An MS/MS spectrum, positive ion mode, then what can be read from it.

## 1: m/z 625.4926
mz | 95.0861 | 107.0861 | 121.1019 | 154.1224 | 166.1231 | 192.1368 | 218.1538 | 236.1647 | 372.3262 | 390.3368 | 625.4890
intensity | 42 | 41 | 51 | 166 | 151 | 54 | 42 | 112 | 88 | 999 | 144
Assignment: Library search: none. Tentative formulas, best first: C39H65N2O4+ (93% of fragment height). Low-mass fragments fit 166.1231 C10H16NO+, 121.1019 C9H13+. RT = 6.1 min

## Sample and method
Organism: Homo sapiens
Mass spectrometer: Q Exactive
Study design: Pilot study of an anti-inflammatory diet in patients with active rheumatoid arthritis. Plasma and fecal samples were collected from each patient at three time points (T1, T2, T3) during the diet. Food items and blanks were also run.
Time: visit T3
Clinical group: rheumatoid arthritis
Extract: methanol-water (1:1)
Treatment: anti-inflammatory diet
Material: feces
Method: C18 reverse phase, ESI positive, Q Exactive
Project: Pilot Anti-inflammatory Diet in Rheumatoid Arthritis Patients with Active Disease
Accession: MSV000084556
